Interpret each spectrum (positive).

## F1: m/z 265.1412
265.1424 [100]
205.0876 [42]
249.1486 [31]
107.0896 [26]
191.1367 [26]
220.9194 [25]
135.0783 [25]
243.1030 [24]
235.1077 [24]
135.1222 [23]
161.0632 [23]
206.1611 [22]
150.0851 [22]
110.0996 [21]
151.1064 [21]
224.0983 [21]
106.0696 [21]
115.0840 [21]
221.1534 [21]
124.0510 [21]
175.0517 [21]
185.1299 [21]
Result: Best ion formula, uncertain: C13H22NaO4+. Another ion of the same compound would help confirm this. Much of the strong signal is not assigned to this ion. Retention time: 4.0 min.

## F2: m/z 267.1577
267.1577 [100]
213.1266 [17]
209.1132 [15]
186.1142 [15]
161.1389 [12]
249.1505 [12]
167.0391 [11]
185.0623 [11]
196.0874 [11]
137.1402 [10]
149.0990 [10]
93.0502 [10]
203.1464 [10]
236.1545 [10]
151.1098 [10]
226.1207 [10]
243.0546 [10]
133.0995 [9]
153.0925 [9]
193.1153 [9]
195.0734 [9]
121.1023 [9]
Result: Best ion formula, uncertain: C15H23O4+. A better scan would help confirm this. Retention time: 4.1 min.

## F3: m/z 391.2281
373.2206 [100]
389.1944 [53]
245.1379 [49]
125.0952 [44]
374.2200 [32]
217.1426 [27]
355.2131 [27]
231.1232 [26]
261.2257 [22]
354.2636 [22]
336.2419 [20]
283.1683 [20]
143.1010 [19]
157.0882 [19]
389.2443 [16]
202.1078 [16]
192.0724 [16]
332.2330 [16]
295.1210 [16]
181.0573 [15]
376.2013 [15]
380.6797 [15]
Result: Best ion formula, uncertain: C20H33F2O5+. A better scan would help confirm this. Retention time: 4.1 min.

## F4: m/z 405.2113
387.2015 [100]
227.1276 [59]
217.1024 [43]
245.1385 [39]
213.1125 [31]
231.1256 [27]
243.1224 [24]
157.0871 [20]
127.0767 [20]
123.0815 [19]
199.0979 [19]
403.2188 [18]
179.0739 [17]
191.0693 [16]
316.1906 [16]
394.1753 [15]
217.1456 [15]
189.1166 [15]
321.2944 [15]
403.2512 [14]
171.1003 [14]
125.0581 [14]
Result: The ion is C19H33O9+. A better scan would help confirm this. Retention time: 4.1 min.

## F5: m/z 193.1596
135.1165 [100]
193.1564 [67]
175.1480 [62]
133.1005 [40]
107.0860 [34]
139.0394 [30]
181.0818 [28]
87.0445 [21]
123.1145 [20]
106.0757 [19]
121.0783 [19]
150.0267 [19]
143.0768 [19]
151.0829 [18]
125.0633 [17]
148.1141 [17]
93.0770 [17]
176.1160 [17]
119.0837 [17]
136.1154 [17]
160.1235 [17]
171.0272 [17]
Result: Precursor loses H2O to 175.1480. Tentative formulas, best first: C13H21O+ (score 0.69, explains 30%). If C13H21O+: fragment formulas: 175.1480 C13H19+, 135.1165 C10H15+, 133.1005 C10H13+, 107.0860 C8H11+. Retention time: 4.1 min.

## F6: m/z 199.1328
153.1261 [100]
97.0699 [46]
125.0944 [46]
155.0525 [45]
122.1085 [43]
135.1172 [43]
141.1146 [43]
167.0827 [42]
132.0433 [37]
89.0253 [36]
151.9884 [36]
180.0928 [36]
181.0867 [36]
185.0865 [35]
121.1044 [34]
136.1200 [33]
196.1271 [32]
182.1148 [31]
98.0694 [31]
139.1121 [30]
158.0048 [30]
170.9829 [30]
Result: Likely formula C11H18O3 ([M+H]+, ion C11H19O3+). Much of the strong signal is not assigned to this ion. Retention time: 4.1 min.

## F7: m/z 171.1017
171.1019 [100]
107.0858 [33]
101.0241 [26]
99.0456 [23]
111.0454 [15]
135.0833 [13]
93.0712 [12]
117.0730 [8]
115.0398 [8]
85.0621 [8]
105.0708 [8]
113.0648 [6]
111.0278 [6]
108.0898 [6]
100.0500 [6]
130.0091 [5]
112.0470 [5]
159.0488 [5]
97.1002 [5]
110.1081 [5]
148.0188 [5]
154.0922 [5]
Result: The ion is C9H15O3+. A better scan would help confirm this. Retention time: 4.2 min.

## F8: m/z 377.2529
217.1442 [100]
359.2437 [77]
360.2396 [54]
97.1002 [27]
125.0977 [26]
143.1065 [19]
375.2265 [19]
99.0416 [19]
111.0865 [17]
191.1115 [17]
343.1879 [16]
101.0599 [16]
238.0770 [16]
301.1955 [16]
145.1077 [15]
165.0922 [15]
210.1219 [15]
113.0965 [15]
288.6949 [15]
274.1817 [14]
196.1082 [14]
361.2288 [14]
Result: The ion is C19H37O7+. A better scan would help confirm this. Much of the strong signal is not assigned to this ion. Retention time: 4.2 min.

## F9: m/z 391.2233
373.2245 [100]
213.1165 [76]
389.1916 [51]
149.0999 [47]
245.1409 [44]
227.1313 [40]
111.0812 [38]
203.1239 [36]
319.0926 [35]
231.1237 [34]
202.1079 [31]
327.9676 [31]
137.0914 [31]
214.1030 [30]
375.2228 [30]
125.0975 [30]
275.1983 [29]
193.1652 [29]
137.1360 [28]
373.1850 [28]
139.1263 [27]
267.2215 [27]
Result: Small ions: 111.0812 C7H11O+. Retention time: 4.2 min.

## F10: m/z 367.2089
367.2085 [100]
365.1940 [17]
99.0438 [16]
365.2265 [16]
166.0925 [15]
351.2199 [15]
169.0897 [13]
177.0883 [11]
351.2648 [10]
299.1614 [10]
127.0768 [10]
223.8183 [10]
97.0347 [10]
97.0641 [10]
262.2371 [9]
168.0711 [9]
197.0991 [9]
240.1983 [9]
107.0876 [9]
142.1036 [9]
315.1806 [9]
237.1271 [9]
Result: Best ion formula, uncertain: C18H32NaO6+. A better scan would help confirm this. Retention time: 4.2 min.

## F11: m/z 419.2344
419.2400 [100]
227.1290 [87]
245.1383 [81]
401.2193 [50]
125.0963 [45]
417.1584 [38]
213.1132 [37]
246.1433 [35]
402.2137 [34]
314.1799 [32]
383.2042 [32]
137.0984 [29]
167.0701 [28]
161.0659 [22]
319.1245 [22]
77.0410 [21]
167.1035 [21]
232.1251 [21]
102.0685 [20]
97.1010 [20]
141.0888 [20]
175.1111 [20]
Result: Small ions: 97.1010 C7H13+. Retention time: 4.2 min.

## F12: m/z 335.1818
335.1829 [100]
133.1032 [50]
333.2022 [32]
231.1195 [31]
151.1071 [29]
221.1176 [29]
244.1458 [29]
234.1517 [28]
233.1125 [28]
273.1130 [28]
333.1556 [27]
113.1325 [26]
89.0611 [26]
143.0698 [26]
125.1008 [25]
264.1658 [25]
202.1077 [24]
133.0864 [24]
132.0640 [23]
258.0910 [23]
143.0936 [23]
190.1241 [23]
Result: Best ion formula, uncertain: C17H28NaO5+. A better scan would help confirm this. Retention time: 4.2 min.

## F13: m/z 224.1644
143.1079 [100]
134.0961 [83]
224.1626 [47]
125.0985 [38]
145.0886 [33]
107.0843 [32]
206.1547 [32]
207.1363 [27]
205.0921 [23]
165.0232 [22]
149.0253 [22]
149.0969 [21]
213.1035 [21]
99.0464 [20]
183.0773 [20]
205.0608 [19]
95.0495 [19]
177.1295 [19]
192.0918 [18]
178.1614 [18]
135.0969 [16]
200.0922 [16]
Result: The ion is C13H22NO2+. Retention time: 4.2 min.

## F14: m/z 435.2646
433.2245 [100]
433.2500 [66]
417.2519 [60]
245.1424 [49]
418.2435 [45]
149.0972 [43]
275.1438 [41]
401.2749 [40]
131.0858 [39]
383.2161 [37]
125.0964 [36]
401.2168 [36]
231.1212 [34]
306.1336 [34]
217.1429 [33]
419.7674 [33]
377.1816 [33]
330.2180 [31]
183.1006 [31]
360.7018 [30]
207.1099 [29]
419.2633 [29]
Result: Precursor loses H2O to 417.2519, H2S to 401.2749. Small ions: 131.0858 C10H11+, 125.0964 C8H13O+. Retention time: 4.2 min.

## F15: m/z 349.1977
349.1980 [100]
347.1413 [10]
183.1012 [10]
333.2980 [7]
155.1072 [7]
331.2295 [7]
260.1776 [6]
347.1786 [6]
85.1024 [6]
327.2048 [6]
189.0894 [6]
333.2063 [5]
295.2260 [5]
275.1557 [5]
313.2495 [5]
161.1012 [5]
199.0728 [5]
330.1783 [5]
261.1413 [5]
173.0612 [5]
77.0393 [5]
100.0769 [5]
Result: Best ion formula, uncertain: C18H30NaO5+. A better scan would help confirm this. Retention time: 4.2 min.

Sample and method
Organism: Homo sapiens
Mass spectrometer: maXis
Preparation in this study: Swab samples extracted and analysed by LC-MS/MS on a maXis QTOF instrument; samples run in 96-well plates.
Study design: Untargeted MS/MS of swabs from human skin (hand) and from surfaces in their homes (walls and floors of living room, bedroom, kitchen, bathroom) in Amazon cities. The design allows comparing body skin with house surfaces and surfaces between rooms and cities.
Material: skin of right hand
Data set: Amazon skin and environmental samples
Keywords: Amazon, skin, environment
Repository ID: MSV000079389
